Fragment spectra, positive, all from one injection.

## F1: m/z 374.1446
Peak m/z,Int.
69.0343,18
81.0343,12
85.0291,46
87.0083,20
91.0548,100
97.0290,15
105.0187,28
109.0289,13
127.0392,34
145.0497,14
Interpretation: Tentatively O=C(O)CC(=O)OCC1OC(OCc2ccccc2)C(O)C(O)C1O or a related isomer (C16H20O9, [M+NH4]+). Likely class: Organooxygen compounds. Estimated probability 0.55. Energy setting: 27.5.
Ranked candidates for C16H20O9 [M+NH4]+: 55% O=C(O)CC(=O)OCC1OC(OCc2ccccc2)C(O)C(O)C1O; 45% none of these
Peaks: 145.0497 = C6H9O4+; 127.0392 = C6H7O3+; 109.0289 = C6H5O2+; 105.0187 = C3H5O4+; 97.0290 = C5H5O2+; 91.0548 = C7H7+; 87.0083 = C3H3O3+; 85.0291 = C4H5O2+; 81.0343 = C5H5O+; 69.0343 = C4H5O+

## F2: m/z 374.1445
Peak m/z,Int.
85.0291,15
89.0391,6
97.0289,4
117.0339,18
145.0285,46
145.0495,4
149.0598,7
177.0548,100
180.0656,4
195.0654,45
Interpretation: Tentatively COc1cc(C=CC(=O)O)ccc1OC1OC(CO)C(O)C(O)C1O or a related isomer (C16H20O9, [M+NH4]+). Likely class: Organooxygen compounds. Estimated probability 0.61. Energy setting: 27.5.
Ranked candidates for C16H20O9 [M+NH4]+: 61% COc1cc(C=CC(=O)O)ccc1OC1OC(CO)C(O)C(O)C1O; 12% Feruloyl Hexoside, COc1cc(C=CC(=O)OC2OC(CO)C(O)C(O)C2O)ccc1O; 27% none of these
Peaks: 195.0654 = C10H11O4+; 180.0656 = C9H10NO3+; 177.0548 = C10H9O3+; 149.0598 = C9H9O2+; 145.0495 = C6H9O4+; 145.0285 = C9H5O2+; 117.0339 = C8H5O+; 97.0289 = C5H5O2+; 89.0391 = C7H5+; 85.0291 = C4H5O2+

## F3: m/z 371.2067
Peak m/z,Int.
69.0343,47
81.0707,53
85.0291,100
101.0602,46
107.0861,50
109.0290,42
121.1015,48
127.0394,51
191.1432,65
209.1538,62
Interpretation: Best ion formula, uncertain: C19H31O7+. Estimated probability 0.86. Energy setting: 27.5.
Peaks: 209.1538 = C13H21O2+; 191.1432 = C13H19O+; 127.0394 = C6H7O3+; 121.1015 = C9H13+; 109.0290 = C6H5O2+; 107.0861 = C8H11+; 101.0602 = C5H9O2+; 85.0291 = C4H5O2+; 81.0707 = C6H9+; 69.0343 = C4H5O+

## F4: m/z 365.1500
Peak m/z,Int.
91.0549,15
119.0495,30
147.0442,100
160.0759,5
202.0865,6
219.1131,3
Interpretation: [M+H]+ of C21H20N2O4; best candidate, uncertain: COC(=O)C(Cc1c[nH]c2ccccc12)NC(=O)C=Cc1ccc(O)cc1. Estimated probability 0.57. Energy setting: 27.5.
Ranked candidates for C21H20N2O4 [M+H]+: 57% COC(=O)C(Cc1c[nH]c2ccccc12)NC(=O)C=Cc1ccc(O)cc1; 43% none of these
Peaks: 202.0865 = C12H12NO2+; 160.0759 = C10H10NO+; 147.0442 = C9H7O2+; 119.0495 = C8H7O+; 91.0549 = C7H7+

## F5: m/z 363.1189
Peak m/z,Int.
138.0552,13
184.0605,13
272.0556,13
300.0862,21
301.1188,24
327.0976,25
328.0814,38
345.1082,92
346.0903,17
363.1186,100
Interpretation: C17H19N2O7+; most likely C17H18N2O7 as [M+H]+. No structure assigned. Estimated probability 0.81. Energy setting: 27.5.
Peaks: 363.1186 = C17H19N2O7+ (precursor); 345.1082 = C17H17N2O6+; 327.0976 = C17H15N2O5+; 301.1188 = C16H17N2O4+; 272.0556 = C14H10NO5+; 184.0605 = C8H10NO4+; 138.0552 = C7H8NO2+

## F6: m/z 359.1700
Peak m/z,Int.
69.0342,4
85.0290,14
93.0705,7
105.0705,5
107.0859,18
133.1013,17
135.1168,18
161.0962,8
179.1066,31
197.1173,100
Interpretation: Tentatively CC1(C)CC(OC2OC(CO)C(O)C(O)C2O)CC2(C)OC(=O)C=C12 or a related isomer (C17H26O8, [M+H]+). Likely class: Organooxygen compounds. Estimated probability 0.61. Energy setting: 27.5.
Ranked candidates for C17H26O8 [M+H]+: 61% CC1(C)CC(OC2OC(CO)C(O)C(O)C2O)CC2(C)OC(=O)C=C12; 39% none of these
Peaks: 197.1173 = C11H17O3+; 179.1066 = C11H15O2+; 161.0962 = C11H13O+; 135.1168 = C10H15+; 133.1013 = C10H13+; 107.0859 = C8H11+; 105.0705 = C8H9+; 93.0705 = C7H9+; 85.0290 = C4H5O2+; 69.0342 = C4H5O+

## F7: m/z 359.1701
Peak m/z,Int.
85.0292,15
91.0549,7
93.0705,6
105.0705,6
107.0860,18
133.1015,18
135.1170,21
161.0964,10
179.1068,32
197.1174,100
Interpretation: Tentatively CC1(C)CC(OC2OC(CO)C(O)C(O)C2O)CC2(C)OC(=O)C=C12 or a related isomer (C17H26O8, [M+H]+). Likely class: Organooxygen compounds. Estimated probability 0.61. Energy setting: 27.5.
Ranked candidates for C17H26O8 [M+H]+: 61% CC1(C)CC(OC2OC(CO)C(O)C(O)C2O)CC2(C)OC(=O)C=C12; 39% none of these
Peaks: 197.1174 = C11H17O3+; 179.1068 = C11H15O2+; 161.0964 = C11H13O+; 135.1170 = C10H15+; 133.1015 = C10H13+; 107.0860 = C8H11+; 105.0705 = C8H9+; 93.0705 = C7H9+; 91.0549 = C7H7+; 85.0292 = C4H5O2+

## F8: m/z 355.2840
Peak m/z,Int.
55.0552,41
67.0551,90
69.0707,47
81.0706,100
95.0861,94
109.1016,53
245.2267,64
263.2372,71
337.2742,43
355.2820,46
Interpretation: C21H39O4+; most likely C21H38O4 as [M+H]+. No structure assigned. Estimated probability 0.97. Energy setting: 27.5.
Peaks: 355.2820 = C21H39O4+ (precursor); 337.2742 = C21H37O3+; 263.2372 = C18H31O+; 245.2267 = C18H29+; 109.1016 = C8H13+; 95.0861 = C7H11+; 81.0706 = C6H9+; 69.0707 = C5H9+; 67.0551 = C5H7+; 55.0552 = C4H7+

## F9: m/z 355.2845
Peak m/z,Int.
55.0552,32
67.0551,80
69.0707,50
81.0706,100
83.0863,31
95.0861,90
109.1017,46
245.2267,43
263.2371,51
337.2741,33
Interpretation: C21H39O4+; most likely C21H38O4 as [M+H]+. No structure assigned. Estimated probability 0.97. Energy setting: 27.5.
Peaks: 337.2741 = C21H37O3+; 263.2371 = C18H31O+; 245.2267 = C18H29+; 109.1017 = C8H13+; 95.0861 = C7H11+; 83.0863 = C6H11+; 81.0706 = C6H9+; 69.0707 = C5H9+; 67.0551 = C5H7+; 55.0552 = C4H7+

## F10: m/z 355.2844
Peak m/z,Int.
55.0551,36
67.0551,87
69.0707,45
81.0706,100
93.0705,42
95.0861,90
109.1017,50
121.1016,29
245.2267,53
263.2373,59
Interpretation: C21H39O4+; most likely C21H38O4 as [M+H]+. No structure assigned. Estimated probability 0.97. Energy setting: 27.5.
Peaks: 263.2373 = C18H31O+; 245.2267 = C18H29+; 121.1016 = C9H13+; 109.1017 = C8H13+; 95.0861 = C7H11+; 93.0705 = C7H9+; 81.0706 = C6H9+; 69.0707 = C5H9+; 67.0551 = C5H7+; 55.0551 = C4H7+

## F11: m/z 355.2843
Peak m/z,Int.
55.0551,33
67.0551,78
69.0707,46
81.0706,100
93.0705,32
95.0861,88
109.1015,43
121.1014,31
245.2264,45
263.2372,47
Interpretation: C21H39O4+; most likely C21H38O4 as [M+H]+. No structure assigned. Estimated probability 0.97. Energy setting: 27.5.
Peaks: 263.2372 = C18H31O+; 245.2264 = C18H29+; 121.1014 = C9H13+; 109.1015 = C8H13+; 95.0861 = C7H11+; 93.0705 = C7H9+; 81.0706 = C6H9+; 69.0707 = C5H9+; 67.0551 = C5H7+; 55.0551 = C4H7+

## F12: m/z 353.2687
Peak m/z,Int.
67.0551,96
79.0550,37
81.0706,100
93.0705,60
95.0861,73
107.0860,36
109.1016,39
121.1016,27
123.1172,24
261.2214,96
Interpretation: A weak lead: MG 18:3, C21H36O4, [M+H]+. Estimated probability 0.57. Energy setting: 27.5.
Peaks: 261.2214 = C18H29O+; 123.1172 = C9H15+; 121.1016 = C9H13+; 109.1016 = C8H13+; 107.0860 = C8H11+; 95.0861 = C7H11+; 93.0705 = C7H9+; 81.0706 = C6H9+; 79.0550 = C6H7+; 67.0551 = C5H7+

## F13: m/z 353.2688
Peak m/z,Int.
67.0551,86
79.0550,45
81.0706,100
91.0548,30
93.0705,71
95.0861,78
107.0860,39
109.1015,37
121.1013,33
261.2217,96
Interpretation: A weak lead: MG 18:3, C21H36O4, [M+H]+. Estimated probability 0.57. Energy setting: 27.5.
Peaks: 261.2217 = C18H29O+; 121.1013 = C9H13+; 109.1015 = C8H13+; 107.0860 = C8H11+; 95.0861 = C7H11+; 93.0705 = C7H9+; 91.0548 = C7H7+; 81.0706 = C6H9+; 79.0550 = C6H7+; 67.0551 = C5H7+

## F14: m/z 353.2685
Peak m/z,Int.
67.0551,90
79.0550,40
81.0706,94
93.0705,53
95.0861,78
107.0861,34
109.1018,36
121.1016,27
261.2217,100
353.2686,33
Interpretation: A weak lead: MG 18:3, C21H36O4, [M+H]+. Estimated probability 0.57. Energy setting: 27.5.
Peaks: 353.2686 = C21H37O4+ (precursor); 261.2217 = C18H29O+; 121.1016 = C9H13+; 109.1018 = C8H13+; 107.0861 = C8H11+; 95.0861 = C7H11+; 93.0705 = C7H9+; 81.0706 = C6H9+; 79.0550 = C6H7+; 67.0551 = C5H7+

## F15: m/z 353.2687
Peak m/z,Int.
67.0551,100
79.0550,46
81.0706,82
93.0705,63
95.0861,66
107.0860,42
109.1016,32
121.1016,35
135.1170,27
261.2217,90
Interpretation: A weak lead: MG 18:3, C21H36O4, [M+H]+. Estimated probability 0.57. Energy setting: 27.5.
Peaks: 261.2217 = C18H29O+; 135.1170 = C10H15+; 121.1016 = C9H13+; 109.1016 = C8H13+; 107.0860 = C8H11+; 95.0861 = C7H11+; 93.0705 = C7H9+; 81.0706 = C6H9+; 79.0550 = C6H7+; 67.0551 = C5H7+

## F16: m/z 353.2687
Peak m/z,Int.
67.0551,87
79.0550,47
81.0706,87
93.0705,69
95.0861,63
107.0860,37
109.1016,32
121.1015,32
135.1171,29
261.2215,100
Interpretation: A weak lead: MG 18:3, C21H36O4, [M+H]+. Estimated probability 0.57. Energy setting: 27.5.
Peaks: 261.2215 = C18H29O+; 135.1171 = C10H15+; 121.1015 = C9H13+; 109.1016 = C8H13+; 107.0860 = C8H11+; 95.0861 = C7H11+; 93.0705 = C7H9+; 81.0706 = C6H9+; 79.0550 = C6H7+; 67.0551 = C5H7+

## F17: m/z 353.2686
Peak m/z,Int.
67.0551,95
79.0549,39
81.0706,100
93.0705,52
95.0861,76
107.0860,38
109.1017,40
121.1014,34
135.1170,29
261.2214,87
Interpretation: A weak lead: MG 18:3, C21H36O4, [M+H]+. Estimated probability 0.57. Energy setting: 27.5.
Peaks: 261.2214 = C18H29O+; 135.1170 = C10H15+; 121.1014 = C9H13+; 109.1017 = C8H13+; 107.0860 = C8H11+; 95.0861 = C7H11+; 93.0705 = C7H9+; 81.0706 = C6H9+; 79.0549 = C6H7+; 67.0551 = C5H7+

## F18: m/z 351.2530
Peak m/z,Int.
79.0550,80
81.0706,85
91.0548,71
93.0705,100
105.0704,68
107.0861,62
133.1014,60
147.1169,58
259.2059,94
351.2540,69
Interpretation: C21H35O4+; most likely C21H34O4 as [M+H]+. No structure assigned. Estimated probability 0.93. Energy setting: 27.5.
Peaks: 351.2540 = C21H35O4+ (precursor); 259.2059 = C18H27O+; 147.1169 = C11H15+; 133.1014 = C10H13+; 107.0861 = C8H11+; 105.0704 = C8H9+; 93.0705 = C7H9+; 91.0548 = C7H7+; 81.0706 = C6H9+; 79.0550 = C6H7+

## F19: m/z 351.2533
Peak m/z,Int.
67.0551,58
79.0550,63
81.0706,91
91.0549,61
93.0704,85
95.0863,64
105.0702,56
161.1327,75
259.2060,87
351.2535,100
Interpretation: C21H35O4+; most likely C21H34O4 as [M+H]+. No structure assigned. Estimated probability 0.93. Energy setting: 27.5.
Peaks: 351.2535 = C21H35O4+ (precursor); 259.2060 = C18H27O+; 161.1327 = C12H17+; 105.0702 = C8H9+; 95.0863 = C7H11+; 93.0704 = C7H9+; 91.0549 = C7H7+; 81.0706 = C6H9+; 79.0550 = C6H7+; 67.0551 = C5H7+

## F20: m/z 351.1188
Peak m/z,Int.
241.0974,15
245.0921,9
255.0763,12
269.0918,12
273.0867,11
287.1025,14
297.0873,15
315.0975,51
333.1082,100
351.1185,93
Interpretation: C16H19N2O7+; most likely C16H18N2O7 as [M+H]+. No structure assigned. Estimated probability 0.87. Energy setting: 27.5.
Peaks: 351.1185 = C16H19N2O7+ (precursor); 333.1082 = C16H17N2O6+; 297.0873 = C16H13N2O4+; 287.1025 = C15H15N2O4+; 255.0763 = C14H11N2O3+; 245.0921 = C13H13N2O3+; 241.0974 = C14H13N2O2+

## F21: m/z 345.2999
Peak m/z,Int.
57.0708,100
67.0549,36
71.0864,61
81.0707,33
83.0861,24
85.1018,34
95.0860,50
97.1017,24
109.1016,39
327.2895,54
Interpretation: Probably MG 17:0, C20H40O4, as [M+H]+. Estimated probability 0.77. Energy setting: 27.5.
Peaks: 327.2895 = C20H39O3+; 109.1016 = C8H13+; 97.1017 = C7H13+; 95.0860 = C7H11+; 85.1018 = C6H13+; 83.0861 = C6H11+; 81.0707 = C6H9+; 71.0864 = C5H11+; 67.0549 = C5H7+; 57.0708 = C4H9+

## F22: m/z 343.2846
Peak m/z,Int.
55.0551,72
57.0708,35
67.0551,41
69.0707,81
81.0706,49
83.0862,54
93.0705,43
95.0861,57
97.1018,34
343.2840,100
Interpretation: A weak lead: MG 17:1, C20H38O4, [M+H]+. Estimated probability 0.55. Energy setting: 27.5.
Peaks: 343.2840 = C20H39O4+ (precursor); 97.1018 = C7H13+; 95.0861 = C7H11+; 93.0705 = C7H9+; 83.0862 = C6H11+; 81.0706 = C6H9+; 69.0707 = C5H9+; 67.0551 = C5H7+; 57.0708 = C4H9+; 55.0551 = C4H7+

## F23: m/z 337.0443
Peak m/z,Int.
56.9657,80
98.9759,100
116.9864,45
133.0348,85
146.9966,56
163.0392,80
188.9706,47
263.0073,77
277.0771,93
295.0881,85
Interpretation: Unknown. Energy setting: 27.5.

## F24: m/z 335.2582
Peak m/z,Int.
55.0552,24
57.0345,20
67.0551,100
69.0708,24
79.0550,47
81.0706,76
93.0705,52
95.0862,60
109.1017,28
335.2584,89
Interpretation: A weak lead: MG 18:3, C21H36O4, [M+H-H2O]+. Estimated probability 0.60. Energy setting: 27.5.
Peaks: 335.2584 = C21H35O3+ (precursor); 109.1017 = C8H13+; 95.0862 = C7H11+; 93.0705 = C7H9+; 81.0706 = C6H9+; 79.0550 = C6H7+; 69.0708 = C5H9+; 67.0551 = C5H7+; 57.0345 = C3H5O+; 55.0552 = C4H7+

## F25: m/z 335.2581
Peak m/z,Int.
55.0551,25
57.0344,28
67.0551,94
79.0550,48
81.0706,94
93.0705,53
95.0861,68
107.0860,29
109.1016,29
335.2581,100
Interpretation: A weak lead: MG 18:3, C21H36O4, [M+H-H2O]+. Estimated probability 0.60. Energy setting: 27.5.
Peaks: 335.2581 = C21H35O3+ (precursor); 109.1016 = C8H13+; 107.0860 = C8H11+; 95.0861 = C7H11+; 93.0705 = C7H9+; 81.0706 = C6H9+; 79.0550 = C6H7+; 67.0551 = C5H7+; 57.0344 = C3H5O+; 55.0551 = C4H7+

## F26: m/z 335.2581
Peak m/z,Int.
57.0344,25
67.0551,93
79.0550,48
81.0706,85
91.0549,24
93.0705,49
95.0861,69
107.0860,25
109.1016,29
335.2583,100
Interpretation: A weak lead: MG 18:3, C21H36O4, [M+H-H2O]+. Estimated probability 0.60. Energy setting: 27.5.
Peaks: 335.2583 = C21H35O3+ (precursor); 109.1016 = C8H13+; 107.0860 = C8H11+; 95.0861 = C7H11+; 93.0705 = C7H9+; 91.0549 = C7H7+; 81.0706 = C6H9+; 79.0550 = C6H7+; 67.0551 = C5H7+; 57.0344 = C3H5O+

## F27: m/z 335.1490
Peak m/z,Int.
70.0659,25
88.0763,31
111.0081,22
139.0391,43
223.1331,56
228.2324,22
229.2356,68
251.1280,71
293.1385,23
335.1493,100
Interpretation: Losses from the precursor: C2H2O to 293.1385. By mass alone: 139.0391 C7H7O3+, 111.0081 C5H3O3+, 88.0763 C4H10NO+. Energy setting: 27.5.

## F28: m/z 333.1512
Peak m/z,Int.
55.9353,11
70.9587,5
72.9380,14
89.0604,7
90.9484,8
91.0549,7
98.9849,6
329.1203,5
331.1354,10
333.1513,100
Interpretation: By mass alone: 91.0549 C7H7+, 89.0604 C4H9O2+. Often a marker: 91.0549 (benzyl or tropylium), 89.0604 (polyethylene glycol unit); isomers are possible. Energy setting: 27.5.

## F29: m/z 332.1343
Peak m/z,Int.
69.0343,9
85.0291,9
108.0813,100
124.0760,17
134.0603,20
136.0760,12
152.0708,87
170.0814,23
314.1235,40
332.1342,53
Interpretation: Tentatively Pyridoxine + O-Hex, Cc1ncc(COC2OC(CO)C(O)C(O)C2O)c(CO)c1O or a related isomer (C14H21NO8, [M+H]+). Likely class: Pyridines and derivatives. Estimated probability 0.68. Energy setting: 27.5.
Ranked candidates for C14H21NO8 [M+H]+: 24% Pyridoxine + O-Hex, Cc1ncc(COC2OC(CO)C(O)C(O)C2O)c(CO)c1O; 6% Cc1ncc(COCC2OC(O)C(O)C(O)C2O)c(CO)c1O; 4% Cc1ncc(COC2(CO)OC(CO)C(O)C2O)c(CO)c1O; 66% none of these
Peaks: 332.1342 = C14H22NO8+ (precursor); 314.1235 = C14H20NO7+; 170.0814 = C8H12NO3+; 152.0708 = C8H10NO2+; 136.0760 = C8H10NO+; 134.0603 = C8H8NO+; 124.0760 = C7H10NO+; 108.0813 = C7H10N+; 85.0291 = C4H5O2+; 69.0343 = C4H5O+

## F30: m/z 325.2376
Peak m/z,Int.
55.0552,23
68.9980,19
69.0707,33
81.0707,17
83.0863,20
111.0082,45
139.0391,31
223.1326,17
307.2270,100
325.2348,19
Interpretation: Tentatively 4-hydroxy-6-(14-hydroxytetradecyl)-pyran-2-one, O=c1cc(O)cc(CCCCCCCCCCCCCCO)o1 or a related isomer (C19H32O4, [M+H]+). Estimated probability 0.65. Energy setting: 27.5.
Ranked candidates for C19H32O4 [M+H]+: 65% 4-hydroxy-6-(14-hydroxytetradecyl)-pyran-2-one, O=c1cc(O)cc(CCCCCCCCCCCCCCO)o1; 35% none of these
Peaks: 325.2348 = C19H33O4+ (precursor); 307.2270 = C19H31O3+; 223.1326 = C13H19O3+; 139.0391 = C7H7O3+; 111.0082 = C5H3O3+; 83.0863 = C6H11+; 81.0707 = C6H9+; 69.0707 = C5H9+; 68.9980 = C3HO2+; 55.0552 = C4H7+

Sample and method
Source given for the study: Nephrolepis auriculata
Acquired on: Q Exactive
Data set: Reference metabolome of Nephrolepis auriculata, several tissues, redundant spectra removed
